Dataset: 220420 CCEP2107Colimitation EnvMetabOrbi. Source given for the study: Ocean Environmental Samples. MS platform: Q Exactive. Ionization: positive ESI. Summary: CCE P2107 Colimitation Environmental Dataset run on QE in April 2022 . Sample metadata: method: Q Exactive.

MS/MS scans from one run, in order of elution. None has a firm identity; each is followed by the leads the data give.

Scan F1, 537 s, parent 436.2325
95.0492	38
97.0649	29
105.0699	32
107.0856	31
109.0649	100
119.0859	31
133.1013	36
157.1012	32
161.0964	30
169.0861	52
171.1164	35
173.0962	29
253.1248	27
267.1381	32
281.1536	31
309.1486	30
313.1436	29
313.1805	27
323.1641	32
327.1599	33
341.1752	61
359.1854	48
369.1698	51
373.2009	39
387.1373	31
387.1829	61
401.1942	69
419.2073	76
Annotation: Tentative composition C23H34NO7+. This ion alone may not settle the call.
Annotated peaks: m/z 95.0492 C6H7O+; m/z 97.0649 C6H9O+; m/z 105.0699 C8H9+; m/z 107.0856 C8H11+; m/z 109.0649 C7H9O+; m/z 119.0859 C9H11+; m/z 133.1013 C10H13+; m/z 157.1012 C12H13+; m/z 161.0964 C11H13O+; m/z 169.0861 C9H13O3+; m/z 171.1164 C13H15+; m/z 173.0962 C12H13O+; m/z 309.1486 C20H21O3+; m/z 313.1805 C20H25O3+; m/z 323.1641 C21H23O3+; m/z 327.1599 C20H23O4+; m/z 341.1752 C21H25O4+; m/z 359.1854 C21H27O5+; m/z 369.1698 C22H25O5+; m/z 373.2009 C22H29O5+; m/z 419.2073 C23H31O7+

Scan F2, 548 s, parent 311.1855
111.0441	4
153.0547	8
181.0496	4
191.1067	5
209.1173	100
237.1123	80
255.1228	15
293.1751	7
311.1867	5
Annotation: Likely formula C17H26O5 ([M+H]+, ion C17H27O5+).
Annotated peaks: m/z 153.0547 C8H9O3+; m/z 181.0496 C9H9O4+; m/z 191.1067 C12H15O2+; m/z 209.1173 C12H17O3+; m/z 237.1123 C13H17O4+; m/z 255.1228 C13H19O5+; m/z 293.1751 C17H25O4+; m/z 311.1867 C17H27O5+ precursor

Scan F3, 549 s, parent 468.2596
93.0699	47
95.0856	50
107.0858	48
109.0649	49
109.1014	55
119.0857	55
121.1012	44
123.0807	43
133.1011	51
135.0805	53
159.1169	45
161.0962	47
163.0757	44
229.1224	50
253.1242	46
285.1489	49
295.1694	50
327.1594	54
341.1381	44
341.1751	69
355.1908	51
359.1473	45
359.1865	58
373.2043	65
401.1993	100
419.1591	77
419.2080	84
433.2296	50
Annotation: Likely formula C24H34O8 ([M+NH4]+, ion C24H38NO8+).
Annotated peaks: m/z 93.0699 C7H9+; m/z 95.0856 C7H11+; m/z 107.0858 C8H11+; m/z 109.0649 C7H9O+; m/z 109.1014 C8H13+; m/z 119.0857 C9H11+; m/z 121.1012 C9H13+; m/z 123.0807 C8H11O+; m/z 133.1011 C10H13+; m/z 135.0805 C9H11O+; m/z 159.1169 C12H15+; m/z 161.0962 C11H13O+; m/z 163.0757 C10H11O2+; m/z 229.1224 C15H17O2+; m/z 341.1751 C21H25O4+; m/z 355.1908 C22H27O4+; m/z 359.1865 C21H27O5+; m/z 419.2080 C23H31O7+

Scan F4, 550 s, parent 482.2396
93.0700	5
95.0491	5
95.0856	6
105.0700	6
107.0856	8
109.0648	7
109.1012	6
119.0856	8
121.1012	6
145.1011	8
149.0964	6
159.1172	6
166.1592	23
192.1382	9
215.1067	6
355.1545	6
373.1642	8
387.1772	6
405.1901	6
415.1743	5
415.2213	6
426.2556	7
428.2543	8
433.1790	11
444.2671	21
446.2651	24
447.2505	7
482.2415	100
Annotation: The ion is C24H36NO9+. A better scan would help confirm this.
Annotated peaks: m/z 93.0700 C7H9+; m/z 95.0491 C6H7O+; m/z 95.0856 C7H11+; m/z 105.0700 C8H9+; m/z 107.0856 C8H11+; m/z 109.0648 C7H9O+; m/z 109.1012 C8H13+; m/z 119.0856 C9H11+; m/z 121.1012 C9H13+; m/z 145.1011 C11H13+; m/z 149.0964 C10H13O+; m/z 159.1172 C12H15+; m/z 166.1592 C11H20N+; m/z 192.1382 C12H18NO+; m/z 215.1067 C14H15O2+; m/z 355.1545 C21H23O5+; m/z 373.1642 C21H25O6+; m/z 405.1901 C22H29O7+; m/z 415.2213 C20H33NO8+•; m/z 482.2415 C24H36NO9+ precursor

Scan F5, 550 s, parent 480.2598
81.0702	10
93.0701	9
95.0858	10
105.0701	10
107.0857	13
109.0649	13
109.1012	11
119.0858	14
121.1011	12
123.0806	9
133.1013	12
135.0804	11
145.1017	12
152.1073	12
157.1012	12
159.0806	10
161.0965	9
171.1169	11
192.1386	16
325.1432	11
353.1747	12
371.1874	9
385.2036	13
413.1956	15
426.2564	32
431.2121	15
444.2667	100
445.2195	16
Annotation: Likely formula C25H34O8 ([M+NH4]+, ion C25H38NO8+).

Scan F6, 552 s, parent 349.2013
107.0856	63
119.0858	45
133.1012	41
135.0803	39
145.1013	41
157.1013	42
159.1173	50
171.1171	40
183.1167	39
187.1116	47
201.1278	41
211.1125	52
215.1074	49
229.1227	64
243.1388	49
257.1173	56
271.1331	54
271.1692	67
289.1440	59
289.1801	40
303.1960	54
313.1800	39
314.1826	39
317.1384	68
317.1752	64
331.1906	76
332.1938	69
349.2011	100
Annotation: Likely formula C20H28O5 ([M+H]+, ion C20H29O5+).
Annotated peaks: m/z 107.0856 C8H11+; m/z 119.0858 C9H11+; m/z 133.1012 C10H13+; m/z 135.0803 C9H11O+; m/z 145.1013 C11H13+; m/z 157.1013 C12H13+; m/z 159.1173 C12H15+; m/z 171.1171 C13H15+; m/z 183.1167 C14H15+; m/z 187.1116 C13H15O+; m/z 201.1278 C14H17O+; m/z 215.1074 C14H15O2+; m/z 229.1227 C15H17O2+; m/z 243.1388 C16H19O2+; m/z 271.1331 C17H19O3+; m/z 271.1692 C18H23O2+; m/z 289.1440 C17H21O4+; m/z 289.1801 C18H25O3+; m/z 303.1960 C19H27O3+; m/z 313.1800 C20H25O3+; m/z 317.1752 C19H25O4+; m/z 331.1906 C20H27O4+; m/z 349.2011 C20H29O5+ precursor

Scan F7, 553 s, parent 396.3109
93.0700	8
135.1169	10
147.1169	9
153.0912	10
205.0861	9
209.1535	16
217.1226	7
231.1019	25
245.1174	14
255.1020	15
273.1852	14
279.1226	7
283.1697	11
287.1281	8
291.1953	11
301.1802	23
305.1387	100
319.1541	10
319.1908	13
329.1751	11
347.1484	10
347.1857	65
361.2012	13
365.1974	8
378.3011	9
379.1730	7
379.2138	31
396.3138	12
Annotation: Tentative composition C23H42NO4+. A better scan would help confirm this. Some main peaks are unassigned, so the spectrum may be mixed.

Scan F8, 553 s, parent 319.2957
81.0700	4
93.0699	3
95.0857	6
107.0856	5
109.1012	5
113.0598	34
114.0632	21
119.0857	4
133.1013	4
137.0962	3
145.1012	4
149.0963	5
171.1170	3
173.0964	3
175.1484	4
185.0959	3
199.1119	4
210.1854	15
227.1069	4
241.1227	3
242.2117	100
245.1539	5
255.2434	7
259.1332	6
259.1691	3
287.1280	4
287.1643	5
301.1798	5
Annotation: By mass alone: 113.0598 C6H9O2+, 109.1012 C8H13+, 95.0857 C7H11+.

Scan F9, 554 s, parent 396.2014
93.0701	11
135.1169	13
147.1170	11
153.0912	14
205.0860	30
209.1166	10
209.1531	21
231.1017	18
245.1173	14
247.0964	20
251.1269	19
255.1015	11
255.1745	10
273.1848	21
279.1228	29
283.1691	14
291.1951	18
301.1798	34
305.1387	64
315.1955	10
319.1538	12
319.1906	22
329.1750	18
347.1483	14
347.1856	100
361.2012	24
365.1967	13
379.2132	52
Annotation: Likely formula C20H26O7 ([M+NH4]+, ion C20H30NO7+).
Annotated peaks: m/z 93.0701 C7H9+; m/z 135.1169 C10H15+; m/z 147.1170 C11H15+; m/z 153.0912 C9H13O2+; m/z 205.0860 C12H13O3+; m/z 209.1166 C12H17O3+; m/z 209.1531 C13H21O2+; m/z 231.1017 C14H15O3+; m/z 245.1173 C15H17O3+; m/z 247.0964 C14H15O4+; m/z 255.1745 C18H23O+; m/z 273.1848 C18H25O2+; m/z 279.1228 C15H19O5+; m/z 283.1691 C19H23O2+; m/z 291.1951 C18H27O3+; m/z 301.1798 C19H25O3+; m/z 305.1387 C17H21O5+; m/z 319.1538 C18H23O5+; m/z 319.1906 C19H27O4+; m/z 347.1483 C19H23O6+
Ranked candidates for C20H26O7 [M+NH4]+: COC(=O)CC1OC(=O)C=C2C3(C)CCCC(C)(C(C)=O)C3C(O)C3OC213 12%; none of these 88%

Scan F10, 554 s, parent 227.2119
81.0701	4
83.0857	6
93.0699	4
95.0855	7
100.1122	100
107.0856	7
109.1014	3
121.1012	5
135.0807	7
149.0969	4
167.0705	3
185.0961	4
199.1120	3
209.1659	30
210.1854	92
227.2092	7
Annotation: Likely formula C13H26N2O ([M+H]+, ion C13H27N2O+).
Annotated peaks: m/z 81.0701 C6H9+; m/z 83.0857 C6H11+; m/z 93.0699 C7H9+; m/z 95.0855 C7H11+; m/z 100.1122 C6H14N+; m/z 107.0856 C8H11+; m/z 121.1012 C9H13+; m/z 210.1854 C13H24NO+

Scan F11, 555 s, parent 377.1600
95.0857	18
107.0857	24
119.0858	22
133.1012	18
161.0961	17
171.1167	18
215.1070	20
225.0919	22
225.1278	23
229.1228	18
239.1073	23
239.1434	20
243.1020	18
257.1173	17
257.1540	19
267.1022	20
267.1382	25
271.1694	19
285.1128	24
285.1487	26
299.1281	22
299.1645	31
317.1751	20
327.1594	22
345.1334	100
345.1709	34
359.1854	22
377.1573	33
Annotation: Likely formula C20H24O7 ([M+H]+, ion C20H25O7+).
Annotated peaks: m/z 95.0857 C7H11+; m/z 107.0857 C8H11+; m/z 119.0858 C9H11+; m/z 133.1012 C10H13+; m/z 161.0961 C11H13O+; m/z 171.1167 C13H15+; m/z 215.1070 C14H15O2+; m/z 225.0919 C15H13O2+; m/z 225.1278 C16H17O+; m/z 229.1228 C15H17O2+; m/z 239.1073 C16H15O2+; m/z 239.1434 C17H19O+; m/z 243.1020 C15H15O3+; m/z 257.1173 C16H17O3+; m/z 257.1540 C17H21O2+; m/z 267.1022 C17H15O3+; m/z 267.1382 C18H19O2+; m/z 271.1694 C18H23O2+; m/z 285.1128 C17H17O4+; m/z 285.1487 C18H21O3+; m/z 299.1281 C18H19O4+; m/z 299.1645 C19H23O3+; m/z 345.1334 C19H21O6+; m/z 377.1573 C20H25O7+ precursor

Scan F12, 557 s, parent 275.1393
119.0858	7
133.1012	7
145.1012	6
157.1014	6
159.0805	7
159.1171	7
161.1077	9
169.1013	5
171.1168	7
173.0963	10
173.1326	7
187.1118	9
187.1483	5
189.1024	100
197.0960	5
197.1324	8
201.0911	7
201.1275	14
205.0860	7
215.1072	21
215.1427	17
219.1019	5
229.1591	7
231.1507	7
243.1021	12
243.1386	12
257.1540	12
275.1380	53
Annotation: Ranked ion formulas (unconfirmed): C15H19N2O3+ 0.67. The first would be C15H18N2O3 as [M+H]+. Under C15H19N2O3+: assigned ions: 219.1019 C13H15O3+, 215.1072 C14H15O2+, 205.0860 C12H13O3+, 201.1275 C14H17O+, 201.0911 C13H13O2+, 197.0960 C14H13O+, 189.1024 C11H13N2O+, 187.1483 C14H19+, 187.1118 C13H15O+, 173.1326 C13H17+, 173.0963 C12H13O+, 171.1168 C13H15+, 169.1013 C13H13+, 161.1077 C10H13N2+, 159.1171 C12H15+, 159.0805 C11H11O+, 157.1014 C12H13+, 145.1012 C11H13+, 133.1012 C10H13+, 119.0858 C9H11+.

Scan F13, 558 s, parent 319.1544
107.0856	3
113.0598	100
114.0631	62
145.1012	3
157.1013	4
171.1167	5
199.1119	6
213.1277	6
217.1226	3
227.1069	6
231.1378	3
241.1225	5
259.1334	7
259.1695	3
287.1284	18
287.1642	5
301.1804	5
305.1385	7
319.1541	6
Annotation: Tentative composition C18H23O5+.
Annotated peaks: m/z 113.0598 C6H9O2+; m/z 171.1167 C13H15+; m/z 199.1119 C14H15O+; m/z 213.1277 C15H17O+; m/z 227.1069 C15H15O2+; m/z 241.1225 C16H17O2+; m/z 259.1334 C16H19O3+; m/z 287.1284 C17H19O4+; m/z 305.1385 C17H21O5+; m/z 319.1541 C18H23O5+ precursor

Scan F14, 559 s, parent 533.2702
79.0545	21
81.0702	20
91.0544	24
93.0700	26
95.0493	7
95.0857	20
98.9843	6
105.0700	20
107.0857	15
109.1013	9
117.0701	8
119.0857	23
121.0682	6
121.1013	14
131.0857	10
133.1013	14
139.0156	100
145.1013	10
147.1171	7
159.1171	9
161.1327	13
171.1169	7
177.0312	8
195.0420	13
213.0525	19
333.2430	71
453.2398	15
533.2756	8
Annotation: By mass alone: 171.1169 C13H15+, 161.1327 C12H17+, 159.1171 C12H15+, 147.1171 C11H15+, 145.1013 C11H13+, 133.1013 C10H13+, 131.0857 C10H11+, 121.1013 C9H13+, 119.0857 C9H11+, 117.0701 C9H9+, 109.1013 C8H13+, 107.0857 C8H11+, 105.0700 C8H9+, 95.0857 C7H11+, 95.0493 C6H7O+, 93.0700 C7H9+, 91.0544 C7H7+, 81.0702 C6H9+, 79.0545 C6H7+. Ranked ion formulas (unconfirmed): C26H46O7PS+ 0.10.

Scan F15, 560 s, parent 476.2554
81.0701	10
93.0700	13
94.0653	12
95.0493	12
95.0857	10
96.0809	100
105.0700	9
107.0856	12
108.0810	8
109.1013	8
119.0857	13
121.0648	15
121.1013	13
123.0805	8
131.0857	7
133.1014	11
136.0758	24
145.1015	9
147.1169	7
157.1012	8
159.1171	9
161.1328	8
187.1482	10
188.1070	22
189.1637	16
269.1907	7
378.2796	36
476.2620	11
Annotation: Mass differences fit H3PO4 to 378.2796. By mass alone: 161.1328 C12H17+, 159.1171 C12H15+, 157.1012 C12H13+, 147.1169 C11H15+, 145.1015 C11H13+, 136.0758 C8H10NO+, 133.1014 C10H13+, 131.0857 C10H11+, 123.0805 C8H11O+, 121.1013 C9H13+, 121.0648 C8H9O+, 119.0857 C9H11+, 109.1013 C8H13+, 108.0810 C7H10N+, 107.0856 C8H11+, 105.0700 C8H9+, 96.0809 C6H10N+, 95.0857 C7H11+, 95.0493 C6H7O+, 94.0653 C6H8N+, 93.0700 C7H9+, 81.0701 C6H9+.

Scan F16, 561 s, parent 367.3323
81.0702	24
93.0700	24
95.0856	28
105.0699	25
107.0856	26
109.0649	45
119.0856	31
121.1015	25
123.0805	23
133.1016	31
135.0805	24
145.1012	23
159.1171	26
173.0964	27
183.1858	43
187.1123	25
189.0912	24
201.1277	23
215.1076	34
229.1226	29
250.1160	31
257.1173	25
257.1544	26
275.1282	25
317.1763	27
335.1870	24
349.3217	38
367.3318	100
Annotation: [M+H]+ of C22H42N2O2, probably 1,13-diazacyclotetracosane-2,14-dione, O=C1CCCCCCCCCCNC(=O)CCCCCCCCCCN1. A better scan would help confirm this.
Annotated peaks: m/z 81.0702 C6H9+; m/z 93.0700 C7H9+; m/z 95.0856 C7H11+; m/z 105.0699 C8H9+; m/z 107.0856 C8H11+; m/z 109.0649 C7H9O+; m/z 119.0856 C9H11+; m/z 121.1015 C9H13+; m/z 123.0805 C8H11O+; m/z 133.1016 C10H13+; m/z 135.0805 C9H11O+; m/z 145.1012 C11H13+; m/z 159.1171 C12H15+; m/z 173.0964 C12H13O+; m/z 183.1858 C11H23N2+; m/z 187.1123 C13H15O+; m/z 201.1277 C14H17O+; m/z 349.3217 C22H41N2O+; m/z 367.3318 C22H43N2O2+ precursor
Ranked candidates for C22H42N2O2 [M+H]+: 1,13-diazacyclotetracosane-2,14-dione, O=C1CCCCCCCCCCNC(=O)CCCCCCCCCCN1 72%; none of these 28%

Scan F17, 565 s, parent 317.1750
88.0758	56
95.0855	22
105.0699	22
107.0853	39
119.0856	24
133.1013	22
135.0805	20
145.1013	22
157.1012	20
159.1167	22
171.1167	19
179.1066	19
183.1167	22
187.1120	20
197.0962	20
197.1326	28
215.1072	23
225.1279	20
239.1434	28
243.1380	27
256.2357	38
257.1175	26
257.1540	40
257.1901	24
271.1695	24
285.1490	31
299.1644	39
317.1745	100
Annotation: The ion is C19H25O4+.
Annotated peaks: m/z 95.0855 C7H11+; m/z 105.0699 C8H9+; m/z 107.0853 C8H11+; m/z 119.0856 C9H11+; m/z 133.1013 C10H13+; m/z 135.0805 C9H11O+; m/z 145.1013 C11H13+; m/z 157.1012 C12H13+; m/z 159.1167 C12H15+; m/z 171.1167 C13H15+; m/z 179.1066 C11H15O2+; m/z 183.1167 C14H15+; m/z 187.1120 C13H15O+; m/z 197.0962 C14H13O+; m/z 197.1326 C15H17+; m/z 215.1072 C14H15O2+; m/z 225.1279 C16H17O+; m/z 239.1434 C17H19O+; m/z 243.1380 C16H19O2+; m/z 257.1175 C16H17O3+; m/z 257.1540 C17H21O2+; m/z 271.1695 C18H23O2+; m/z 285.1490 C18H21O3+; m/z 299.1644 C19H23O3+; m/z 317.1745 C19H25O4+ precursor

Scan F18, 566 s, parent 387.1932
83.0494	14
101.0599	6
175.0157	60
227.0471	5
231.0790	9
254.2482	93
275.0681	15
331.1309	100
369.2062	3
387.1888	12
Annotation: Likely formula C21H26N2O5 ([M+H]+, ion C21H27N2O5+). Some main peaks are unassigned, so the spectrum may be mixed.

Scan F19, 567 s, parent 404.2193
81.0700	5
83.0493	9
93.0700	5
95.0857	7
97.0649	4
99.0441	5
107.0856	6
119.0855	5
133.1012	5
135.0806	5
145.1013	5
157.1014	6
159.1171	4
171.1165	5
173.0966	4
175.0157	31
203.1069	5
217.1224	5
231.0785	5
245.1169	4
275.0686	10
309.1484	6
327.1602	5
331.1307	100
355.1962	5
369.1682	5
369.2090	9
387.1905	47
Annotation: Reads as metal adduct ion.
